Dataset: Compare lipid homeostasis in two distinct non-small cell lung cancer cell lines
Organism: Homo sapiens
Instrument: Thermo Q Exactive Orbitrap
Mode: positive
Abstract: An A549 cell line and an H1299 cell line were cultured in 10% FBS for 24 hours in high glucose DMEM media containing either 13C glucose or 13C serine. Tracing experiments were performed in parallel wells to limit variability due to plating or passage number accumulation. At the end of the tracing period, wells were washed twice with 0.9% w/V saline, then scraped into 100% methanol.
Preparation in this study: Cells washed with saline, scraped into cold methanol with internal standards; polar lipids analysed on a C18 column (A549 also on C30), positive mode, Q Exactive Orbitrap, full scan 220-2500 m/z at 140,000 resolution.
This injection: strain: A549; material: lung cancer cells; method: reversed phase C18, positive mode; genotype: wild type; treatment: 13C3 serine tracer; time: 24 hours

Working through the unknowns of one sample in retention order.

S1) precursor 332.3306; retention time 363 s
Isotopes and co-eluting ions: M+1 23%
57.0700 7 C4H9+
58.0652 4 C3H8N+
71.0853 7 C5H11+
91.0542 44 C7H7+
98.9839 7
119.0853 15 C9H11+
121.9947 5
136.1119 40 C9H14N+ loss of C14H28
153.0034 5
155.0197 5
171.0135 36
172.0140 14
240.1146 9
240.2679 13 C16H34N+ loss of C7H8
280.1337 6
308.2140 10
319.8435 6
332.3302 100 C23H42N+ precursor
Interpretation: [M]+ of C23H42N; a weak lead is Benzyl-dimethyl-tetradecylammonium, CCCCCCCCCCCCCC[N+](C)(C)Cc1ccccc1 or something close to it. (p = 0.55).
Candidates, with the chance of each: Benzyl-dimethyl-tetradecylammonium, CCCCCCCCCCCCCC[N+](C)(C)Cc1ccccc1 as [M]+: 14%; N-(1-phenylpropan-2-yl)tetradecan-1-amine, CCCCCCCCCCCCCCNC(C)Cc1ccccc1 as [M+H]+: 4%; none of these: 82%

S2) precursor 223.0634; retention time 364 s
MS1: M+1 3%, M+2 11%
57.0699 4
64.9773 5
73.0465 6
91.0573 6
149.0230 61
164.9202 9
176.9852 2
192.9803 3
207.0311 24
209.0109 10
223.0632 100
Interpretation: Reads as siloxane background ion. A better scan would help confirm this. (p = 0.93)

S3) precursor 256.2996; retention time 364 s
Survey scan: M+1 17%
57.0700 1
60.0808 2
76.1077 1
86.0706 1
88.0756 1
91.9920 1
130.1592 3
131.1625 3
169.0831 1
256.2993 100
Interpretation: Composition C17H38N+; not identified further. A better scan would help confirm this.

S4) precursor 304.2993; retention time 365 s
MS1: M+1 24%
50.0668 2
58.0652 12 C3H8N+
62.9817 3
91.0541 43 C7H7+
170.0344 3
184.8778 3
185.0294 6
186.0296 6
212.2374 29 C14H30N+ loss of C7H8
238.1344 5
264.3251 3
272.1631 4
304.2998 100 C21H38N+ precursor
Interpretation: [M]+ of C21H38N; a weak lead is Benzododecinium, CCCCCCCCCCCC[N+](C)(C)Cc1ccccc1 or something close to it. A better scan would help confirm this. (p = 0.62).
Candidates for C21H38N [M]+, with the chance of each: Benzododecinium, CCCCCCCCCCCC[N+](C)(C)Cc1ccccc1: 62%; none of these: 38%

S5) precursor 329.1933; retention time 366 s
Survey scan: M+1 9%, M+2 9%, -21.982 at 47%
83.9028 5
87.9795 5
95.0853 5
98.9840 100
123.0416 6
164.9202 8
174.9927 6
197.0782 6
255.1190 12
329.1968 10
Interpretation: Small ions: 95.0853 C7H11+. Ranked ion formulas (unconfirmed): C15H30NaO6+ (76% of fragment height). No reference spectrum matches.

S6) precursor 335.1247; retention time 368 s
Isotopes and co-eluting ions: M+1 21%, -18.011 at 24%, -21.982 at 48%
57.0700 8 C4H9+
85.1014 8 C6H13+
89.0378 7 C7H5+
89.0594 19
123.0100 6
133.0861 13
143.9107 8
263.7525 7
335.1246 100 C19H20NaO4+ precursor
Interpretation: Ion C19H20NaO4+, likely [M+Na]+ of C19H20O4; structure open. Another ion of the same compound would help confirm this. (p = 0.83)

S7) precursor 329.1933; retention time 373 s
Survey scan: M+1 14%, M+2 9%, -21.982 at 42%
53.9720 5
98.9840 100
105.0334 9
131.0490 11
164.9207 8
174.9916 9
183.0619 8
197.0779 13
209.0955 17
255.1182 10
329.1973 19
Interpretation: Ranked ion formulas (unconfirmed): C15H30NaO6+ (60% of fragment height). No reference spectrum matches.

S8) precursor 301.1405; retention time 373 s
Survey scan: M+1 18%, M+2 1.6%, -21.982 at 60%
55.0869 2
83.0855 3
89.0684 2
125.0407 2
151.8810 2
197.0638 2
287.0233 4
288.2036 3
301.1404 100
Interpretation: Composition C16H22NaO4+; not identified further. Another ion of the same compound would help confirm this.

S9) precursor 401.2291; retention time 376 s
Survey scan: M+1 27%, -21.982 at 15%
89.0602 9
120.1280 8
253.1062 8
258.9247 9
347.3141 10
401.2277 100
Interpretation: Tentative composition C22H34NaO5+. A better scan would help confirm this.

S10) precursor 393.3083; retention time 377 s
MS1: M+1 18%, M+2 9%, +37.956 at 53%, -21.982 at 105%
126.0524 62 C4H9NNaO2+
215.1532 23
290.2459 62 C17H33NNaO+ loss of C4H9NO2
335.3022 91 C19H40N2NaO+ loss of C2H2O2
393.3071 100 C21H42N2NaO3+ precursor
Interpretation: [M+Na]+ of C21H42N2O3; a weak lead is Myristamidopropyl betaine, CCCCCCCCCCCCCC(=O)NCCC[N+](C)(C)CC(=O)[O-] or something close to it. (p = 0.50).
Candidates for C21H42N2O3 [M+Na]+, with the chance of each: Myristamidopropyl betaine, CCCCCCCCCCCCCC(=O)NCCC[N+](C)(C)CC(=O)[O-]: 12%; none of these: 88%

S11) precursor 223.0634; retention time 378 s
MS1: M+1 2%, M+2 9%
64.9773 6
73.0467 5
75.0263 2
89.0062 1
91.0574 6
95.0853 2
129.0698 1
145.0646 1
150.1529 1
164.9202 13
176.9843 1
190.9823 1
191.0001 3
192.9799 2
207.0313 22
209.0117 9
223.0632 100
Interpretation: Reads as siloxane background ion. (p = 0.95)

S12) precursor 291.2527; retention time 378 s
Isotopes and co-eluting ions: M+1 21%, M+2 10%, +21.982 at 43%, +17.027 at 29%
57.0699 27 C4H9+
69.0335 9 C4H5O+
71.0854 32 C5H11+
85.1009 39 C6H13+
89.0594 100
155.0001 15
173.0101 49
210.0187 10
249.1846 39
273.2197 13
Interpretation: [M+H]+ of C16H34O4; a weak lead is 2-[2-(2-decoxyethoxy)ethoxy]ethanol, CCCCCCCCCCOCCOCCOCCO or something close to it. (p = 0.58).
Candidates for C16H34O4 [M+H]+, with the chance of each: 2-[2-(2-decoxyethoxy)ethoxy]ethanol, CCCCCCCCCCOCCOCCOCCO: 58%; none of these: 42%

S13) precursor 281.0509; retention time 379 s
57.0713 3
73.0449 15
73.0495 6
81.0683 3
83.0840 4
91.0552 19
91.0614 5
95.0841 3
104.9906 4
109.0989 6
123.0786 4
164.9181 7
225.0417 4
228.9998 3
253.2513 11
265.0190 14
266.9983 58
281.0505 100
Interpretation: Reads as siloxane background ion. (p = 0.95)

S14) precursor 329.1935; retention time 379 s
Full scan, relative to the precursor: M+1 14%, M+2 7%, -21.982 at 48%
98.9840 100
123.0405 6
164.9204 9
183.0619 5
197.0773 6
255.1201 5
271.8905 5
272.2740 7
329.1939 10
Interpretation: Ranked ion formulas (unconfirmed): C15H30NaO6+ (54% of fragment height). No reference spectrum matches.

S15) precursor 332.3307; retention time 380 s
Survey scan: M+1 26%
58.0653 15 C3H8N+
73.8840 2
91.0541 45 C7H7+
98.9841 2
119.0855 11 C9H11+
136.1114 4 C9H14N+ loss of C14H28
153.0033 3
156.0184 2
171.0134 11
172.0136 8
212.2370 3 C14H30N+ loss of C9H12
240.1144 6
240.2686 25 C16H34N+ loss of C7H8
332.3304 100 C23H42N+ precursor
Interpretation: [M]+ of C23H42N; a weak lead is Benzyl-dimethyl-tetradecylammonium, CCCCCCCCCCCCCC[N+](C)(C)Cc1ccccc1 or something close to it. (p = 0.60).
Candidates for C23H42N [M]+, with the chance of each: Benzyl-dimethyl-tetradecylammonium, CCCCCCCCCCCCCC[N+](C)(C)Cc1ccccc1: 60%; none of these: 40%

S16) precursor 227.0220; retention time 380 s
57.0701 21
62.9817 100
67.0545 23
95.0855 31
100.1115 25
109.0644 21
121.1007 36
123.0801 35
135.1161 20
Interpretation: Small ions: 67.0545 C5H7+, 57.0701 C4H9+. No confident formula. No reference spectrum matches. The spectrum may be mixed.

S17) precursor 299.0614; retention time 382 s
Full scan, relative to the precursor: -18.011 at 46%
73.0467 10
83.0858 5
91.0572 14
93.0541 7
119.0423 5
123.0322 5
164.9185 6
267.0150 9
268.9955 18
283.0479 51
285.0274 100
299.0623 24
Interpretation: Small ions: 93.0541 C3H9O3+, 83.0858 C6H11+. No confident formula. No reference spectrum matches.

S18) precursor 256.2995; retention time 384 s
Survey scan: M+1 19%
60.0808 2 C3H10N+ loss of C14H28
216.0462 1
256.2991 100 C17H38N+ precursor
Interpretation: Composition C17H38N+; not identified further. Likely class: Organonitrogen compounds. A better scan would help confirm this. (p = 0.98).
Candidates for C17H38N [M]+, with the chance of each: Trimethyltetradecylammonium, CCCCCCCCCCCCCC[N+](C)(C)C: 43%; none of these: 57%

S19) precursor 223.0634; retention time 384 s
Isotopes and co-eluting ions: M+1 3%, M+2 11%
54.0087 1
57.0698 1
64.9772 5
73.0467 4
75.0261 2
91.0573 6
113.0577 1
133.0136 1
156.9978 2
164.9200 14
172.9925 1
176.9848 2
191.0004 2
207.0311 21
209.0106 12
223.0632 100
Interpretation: Reads as siloxane background ion. (p = 0.95)

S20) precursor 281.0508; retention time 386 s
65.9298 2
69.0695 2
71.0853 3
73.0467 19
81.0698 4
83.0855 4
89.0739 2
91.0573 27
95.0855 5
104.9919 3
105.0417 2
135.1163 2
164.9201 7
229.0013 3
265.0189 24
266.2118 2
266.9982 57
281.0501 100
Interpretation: Reads as siloxane background ion. (p = 0.95)

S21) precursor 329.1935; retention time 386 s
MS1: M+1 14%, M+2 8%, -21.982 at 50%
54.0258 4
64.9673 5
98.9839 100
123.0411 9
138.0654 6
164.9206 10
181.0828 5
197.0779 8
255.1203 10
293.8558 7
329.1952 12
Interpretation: Small ions: 138.0654 C6H8N3O+. Ranked ion formulas (unconfirmed): C15H30NaO6+ (70% of fragment height). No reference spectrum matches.

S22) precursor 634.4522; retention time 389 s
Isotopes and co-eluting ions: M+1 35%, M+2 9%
53.0045 18
71.0853 38 C5H11+
85.1011 24 C6H13+
88.8981 26
89.0595 100 C4H9O2+
115.9309 24
133.0859 49 C6H13O3+
152.0788 23
216.0007 22
291.2307 28 C19H31O2+
506.9602 24
552.0528 25
Interpretation: [M+NH4]+ of C33H60O10; best candidate, uncertain: Nonoxynol-9, CCCCCCCCCc1ccc(OCCOCCOCCOCCOCCOCCOCCOCCOCCO)cc1. Likely class: Phenol ethers. (p = 0.67).
Candidates for C33H60O10 [M+NH4]+, with the chance of each: Nonoxynol-9, CCCCCCCCCc1ccc(OCCOCCOCCOCCOCCOCCOCCOCCOCCO)cc1: 67%; none of these: 33%

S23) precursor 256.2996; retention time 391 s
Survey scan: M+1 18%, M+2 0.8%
57.0697 1 C4H9+ loss of C13H29N
60.0808 3 C3H10N+ loss of C14H28
78.0743 1
88.0755 1
91.9901 1
177.0233 1
228.9228 1
256.2991 100 C17H38N+ precursor
Interpretation: [M]+ of C17H38N; a weak lead is Trimethyltetradecylammonium, CCCCCCCCCCCCCC[N+](C)(C)C or something close to it. (p = 0.56).
Candidates for C17H38N [M]+, with the chance of each: Trimethyltetradecylammonium, CCCCCCCCCCCCCC[N+](C)(C)C: 56%; none of these: 44%

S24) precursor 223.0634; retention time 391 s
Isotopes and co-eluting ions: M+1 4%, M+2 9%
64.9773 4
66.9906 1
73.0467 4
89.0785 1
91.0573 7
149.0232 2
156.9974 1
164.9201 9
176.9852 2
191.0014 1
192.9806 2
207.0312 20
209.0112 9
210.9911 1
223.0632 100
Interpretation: Reads as siloxane background ion. (p = 0.95)

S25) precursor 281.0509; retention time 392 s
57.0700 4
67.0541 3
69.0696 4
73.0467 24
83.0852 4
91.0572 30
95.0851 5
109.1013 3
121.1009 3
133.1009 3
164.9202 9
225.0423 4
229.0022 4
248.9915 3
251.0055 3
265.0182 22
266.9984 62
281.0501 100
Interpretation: Reads as siloxane background ion. (p = 0.95)
